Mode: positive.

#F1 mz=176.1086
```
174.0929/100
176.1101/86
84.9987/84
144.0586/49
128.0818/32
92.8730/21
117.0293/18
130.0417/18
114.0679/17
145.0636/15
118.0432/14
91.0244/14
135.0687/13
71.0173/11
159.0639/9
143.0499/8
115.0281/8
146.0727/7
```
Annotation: No confident match or formula. Retention 0.3 min.

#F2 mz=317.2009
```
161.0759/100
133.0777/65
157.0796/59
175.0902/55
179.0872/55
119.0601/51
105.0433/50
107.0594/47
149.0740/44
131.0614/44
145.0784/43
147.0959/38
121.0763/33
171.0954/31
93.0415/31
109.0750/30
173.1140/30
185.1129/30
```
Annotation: Fragments with one fitting formula: 121.0763 C7H9N2+, 119.0601 C7H7N2+. Retention 0.4 min.

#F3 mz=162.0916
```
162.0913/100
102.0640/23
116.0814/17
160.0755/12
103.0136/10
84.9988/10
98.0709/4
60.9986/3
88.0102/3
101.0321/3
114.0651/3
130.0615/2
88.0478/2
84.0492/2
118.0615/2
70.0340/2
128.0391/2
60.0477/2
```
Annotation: Ion formula probably C10H12NO+. This scan alone may not settle the call. Retention 0.3 min.

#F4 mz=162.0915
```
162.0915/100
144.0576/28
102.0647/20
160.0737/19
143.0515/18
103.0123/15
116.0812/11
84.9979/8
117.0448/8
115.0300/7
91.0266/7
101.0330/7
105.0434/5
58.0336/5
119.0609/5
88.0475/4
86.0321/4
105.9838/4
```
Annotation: Ion formula probably C10H12NO+. This scan alone may not settle the call. Retention 0.3 min.

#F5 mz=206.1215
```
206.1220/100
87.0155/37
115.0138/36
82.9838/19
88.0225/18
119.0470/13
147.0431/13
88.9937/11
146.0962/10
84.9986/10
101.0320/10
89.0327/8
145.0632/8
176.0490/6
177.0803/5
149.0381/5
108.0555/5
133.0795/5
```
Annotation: No annotation. Retention 0.3 min.

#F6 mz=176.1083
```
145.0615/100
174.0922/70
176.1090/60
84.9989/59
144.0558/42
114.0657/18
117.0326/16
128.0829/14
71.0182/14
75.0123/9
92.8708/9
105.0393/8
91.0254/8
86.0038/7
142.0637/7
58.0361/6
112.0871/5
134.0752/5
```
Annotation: No confident match or formula. Retention 0.3 min.

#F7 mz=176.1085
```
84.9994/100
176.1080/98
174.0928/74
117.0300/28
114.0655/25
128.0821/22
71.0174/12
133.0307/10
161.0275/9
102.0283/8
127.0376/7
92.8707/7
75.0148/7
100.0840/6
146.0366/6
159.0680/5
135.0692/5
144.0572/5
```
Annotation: No confident match or formula. Retention 0.3 min.

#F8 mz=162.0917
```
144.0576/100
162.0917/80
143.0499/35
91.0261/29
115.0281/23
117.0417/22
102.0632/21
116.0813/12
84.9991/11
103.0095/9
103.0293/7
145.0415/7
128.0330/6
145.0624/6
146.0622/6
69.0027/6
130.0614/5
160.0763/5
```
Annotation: Ion formula probably C10H12NO+. This scan alone may not settle the call. Retention 0.3 min.

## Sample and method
Organism: Sarcophyton glaucum
Mass spectrometer: maXis
Extract: dichloromethane-methanol (1:1)
Genotype: clade F
Method: C18 reverse phase, ESI positive, maXis
Latitude and longitude as deposited: 7.21 N, 134.38 E
Material: soft coral tissue, dried
Data set: Sarcophyton coral samples from Palau
Tags: coral
MassIVE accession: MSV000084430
